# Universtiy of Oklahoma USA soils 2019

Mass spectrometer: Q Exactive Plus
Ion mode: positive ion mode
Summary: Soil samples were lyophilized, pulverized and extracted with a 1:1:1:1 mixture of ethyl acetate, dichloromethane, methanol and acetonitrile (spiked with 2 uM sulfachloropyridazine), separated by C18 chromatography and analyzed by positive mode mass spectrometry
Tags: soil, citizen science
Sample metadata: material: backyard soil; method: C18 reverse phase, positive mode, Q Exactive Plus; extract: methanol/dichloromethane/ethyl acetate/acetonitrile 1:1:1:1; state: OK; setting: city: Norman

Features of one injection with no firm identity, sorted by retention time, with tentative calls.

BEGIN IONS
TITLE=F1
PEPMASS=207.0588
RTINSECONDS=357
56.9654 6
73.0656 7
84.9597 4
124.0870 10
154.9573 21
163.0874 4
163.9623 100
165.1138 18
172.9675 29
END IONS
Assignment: No confident formula. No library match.

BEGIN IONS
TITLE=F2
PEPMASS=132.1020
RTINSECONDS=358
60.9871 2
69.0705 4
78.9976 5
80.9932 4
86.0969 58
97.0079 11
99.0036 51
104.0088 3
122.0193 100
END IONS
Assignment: Ion formula C6H14NO2+; adduct and structure open. Some main peaks are unassigned, so the spectrum may be mixed.

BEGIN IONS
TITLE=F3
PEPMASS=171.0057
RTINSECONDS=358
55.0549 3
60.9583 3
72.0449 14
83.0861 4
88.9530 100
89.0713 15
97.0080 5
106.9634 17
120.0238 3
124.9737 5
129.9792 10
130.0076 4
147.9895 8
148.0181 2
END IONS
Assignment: Tentative composition C8H4NaO3+. Another ion of the same compound would help confirm this. Some main peaks are unassigned, so the spectrum may be mixed.

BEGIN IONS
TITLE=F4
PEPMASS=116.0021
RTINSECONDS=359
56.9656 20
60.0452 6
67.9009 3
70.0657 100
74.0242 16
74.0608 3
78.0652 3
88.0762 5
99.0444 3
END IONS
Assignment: No confident formula. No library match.

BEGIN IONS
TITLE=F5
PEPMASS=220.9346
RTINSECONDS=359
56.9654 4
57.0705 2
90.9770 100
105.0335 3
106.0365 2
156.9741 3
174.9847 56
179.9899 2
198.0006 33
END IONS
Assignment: Likely inorganic or metal-containing ion.

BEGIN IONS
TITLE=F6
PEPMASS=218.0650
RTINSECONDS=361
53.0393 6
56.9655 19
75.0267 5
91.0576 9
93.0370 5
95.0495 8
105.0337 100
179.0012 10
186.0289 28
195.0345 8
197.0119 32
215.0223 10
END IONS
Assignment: Fragments with one fitting formula: 53.0393 C4H5+. No confident formula. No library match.

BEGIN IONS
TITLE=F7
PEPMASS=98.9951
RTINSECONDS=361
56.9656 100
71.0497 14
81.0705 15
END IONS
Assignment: Likely inorganic or metal-containing ion. This scan alone may not settle the call.

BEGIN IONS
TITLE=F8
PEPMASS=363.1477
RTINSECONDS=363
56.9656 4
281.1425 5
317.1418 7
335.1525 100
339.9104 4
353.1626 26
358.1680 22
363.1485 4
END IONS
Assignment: Neutral losses: CO to 335.1525. Formula candidates: C16H27O7S+ 0.46. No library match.

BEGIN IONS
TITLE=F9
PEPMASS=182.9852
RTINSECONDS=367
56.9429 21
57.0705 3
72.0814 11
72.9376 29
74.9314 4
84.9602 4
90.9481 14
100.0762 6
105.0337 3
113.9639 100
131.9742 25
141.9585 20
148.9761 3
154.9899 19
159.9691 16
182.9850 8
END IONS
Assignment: Likely inorganic or metal-containing ion.

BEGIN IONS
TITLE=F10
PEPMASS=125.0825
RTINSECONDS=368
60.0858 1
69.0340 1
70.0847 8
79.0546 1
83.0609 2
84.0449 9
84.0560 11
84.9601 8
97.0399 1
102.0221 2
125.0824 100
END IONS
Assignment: Fragments with one fitting formula: 84.0449 C4H6NO+, 83.0609 C4H7N2+, 79.0546 C6H7+, 69.0340 C4H5O+. No confident formula. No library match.

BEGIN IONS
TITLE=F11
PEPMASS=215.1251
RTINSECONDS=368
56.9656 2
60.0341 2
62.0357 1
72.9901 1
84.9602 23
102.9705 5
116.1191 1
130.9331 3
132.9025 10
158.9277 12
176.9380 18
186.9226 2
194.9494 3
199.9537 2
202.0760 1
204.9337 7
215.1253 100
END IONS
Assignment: Likely inorganic or metal-containing ion.

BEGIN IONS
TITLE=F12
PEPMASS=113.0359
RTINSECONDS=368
51.9833 1
59.0608 1
60.0450 1
63.0176 1
67.0547 1
68.0500 2
69.0341 29
70.0293 40 C3H4NO+ loss of HNCO
86.0605 2
95.0245 4 C4H3N2O+ loss of H2O
95.0611 1
96.0082 24 C4H2NO2+ loss of NH3
99.0063 1
113.0347 100 precursor
END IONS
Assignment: [M+H]+ of C4H4N2O2; best candidate, uncertain: Uracil, O=c1cc[nH]c(=O)[nH]1.
Ranked candidates for C4H4N2O2 [M+H]+: Uracil, O=c1cc[nH]c(=O)[nH]1 (52%) | something else (48%)

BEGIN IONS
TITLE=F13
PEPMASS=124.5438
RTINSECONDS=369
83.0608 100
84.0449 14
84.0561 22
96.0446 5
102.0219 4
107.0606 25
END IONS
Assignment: No confident formula. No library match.

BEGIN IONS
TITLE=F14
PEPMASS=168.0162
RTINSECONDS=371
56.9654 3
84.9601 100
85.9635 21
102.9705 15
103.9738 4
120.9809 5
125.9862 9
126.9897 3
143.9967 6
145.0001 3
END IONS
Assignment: Likely inorganic or metal-containing ion.

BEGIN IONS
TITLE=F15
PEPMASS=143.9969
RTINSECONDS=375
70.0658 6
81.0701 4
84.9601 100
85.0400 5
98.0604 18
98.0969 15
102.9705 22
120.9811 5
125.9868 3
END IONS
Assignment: Likely inorganic or metal-containing ion. This scan alone may not settle the call.

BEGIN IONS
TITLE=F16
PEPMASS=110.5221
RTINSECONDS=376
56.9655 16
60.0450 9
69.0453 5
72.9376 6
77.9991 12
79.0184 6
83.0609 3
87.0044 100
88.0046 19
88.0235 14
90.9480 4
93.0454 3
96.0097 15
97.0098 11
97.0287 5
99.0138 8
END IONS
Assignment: No confident formula. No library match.
